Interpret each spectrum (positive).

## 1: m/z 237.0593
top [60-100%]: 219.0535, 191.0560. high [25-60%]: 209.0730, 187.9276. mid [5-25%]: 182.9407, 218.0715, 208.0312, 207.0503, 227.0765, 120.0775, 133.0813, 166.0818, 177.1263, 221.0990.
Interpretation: Precursor loses CH2O to 207.0503. Candidate ion formulas, none certain: C9H17O3S2+ (score 0.10, explains 38%). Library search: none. tR 1.3 min.

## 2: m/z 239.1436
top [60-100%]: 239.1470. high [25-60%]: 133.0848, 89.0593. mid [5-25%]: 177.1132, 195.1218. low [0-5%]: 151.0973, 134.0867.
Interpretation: Fragments with one fitting formula: 89.0593 C4H9O2+. Possible markers: 89.0593 (polyethylene glycol unit). Candidate ion formulas, none certain: C10H24O4P+ (score 0.24, explains 61%). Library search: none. tR 1.8 min.

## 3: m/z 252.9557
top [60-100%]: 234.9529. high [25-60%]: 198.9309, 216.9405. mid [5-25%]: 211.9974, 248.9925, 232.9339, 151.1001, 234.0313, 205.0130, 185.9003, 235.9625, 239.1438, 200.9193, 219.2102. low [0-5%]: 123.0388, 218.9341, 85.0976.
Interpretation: Likely inorganic or metal-containing ion. Confidence 0.80. tR 1.8 min.

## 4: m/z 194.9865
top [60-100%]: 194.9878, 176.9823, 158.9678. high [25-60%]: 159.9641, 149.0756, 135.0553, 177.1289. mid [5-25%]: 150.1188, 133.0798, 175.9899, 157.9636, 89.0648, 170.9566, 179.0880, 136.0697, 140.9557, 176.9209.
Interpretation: Likely inorganic or metal-containing ion. A better scan would help confirm this. Confidence 0.70. tR 1.6 min.

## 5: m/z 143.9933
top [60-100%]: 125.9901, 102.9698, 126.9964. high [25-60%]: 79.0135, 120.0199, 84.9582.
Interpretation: Likely inorganic or metal-containing ion. A better scan would help confirm this. Confidence 0.65. tR 1.5 min.

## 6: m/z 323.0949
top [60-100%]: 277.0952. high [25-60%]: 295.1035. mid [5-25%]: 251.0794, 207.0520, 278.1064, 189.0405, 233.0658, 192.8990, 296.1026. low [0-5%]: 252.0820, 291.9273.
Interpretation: Candidate ion formulas, none certain: C12H19O10+ (score 0.11, explains 73%). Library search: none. tR 1.8 min.

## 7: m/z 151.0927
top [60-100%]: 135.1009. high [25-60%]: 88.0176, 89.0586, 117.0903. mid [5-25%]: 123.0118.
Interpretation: No formula scored well. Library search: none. tR 1.5 min.

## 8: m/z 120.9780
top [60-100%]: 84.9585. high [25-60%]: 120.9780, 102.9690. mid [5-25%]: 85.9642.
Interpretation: Likely inorganic or metal-containing ion. Confidence 0.80. tR 1.7 min.

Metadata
Organism: Homo sapiens
Instrument: maXis
Preparation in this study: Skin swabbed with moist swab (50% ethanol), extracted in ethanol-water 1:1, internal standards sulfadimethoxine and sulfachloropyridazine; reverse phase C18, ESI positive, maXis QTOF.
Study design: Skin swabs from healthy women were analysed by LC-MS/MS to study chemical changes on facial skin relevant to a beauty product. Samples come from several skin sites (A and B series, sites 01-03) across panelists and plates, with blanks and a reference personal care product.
Method: C18 reverse phase, ESI positive, maXis
Clinical group: healthy
Extract: ethanol-water 1:1
Material: facial skin swab
Dataset: Shiseido skin samples
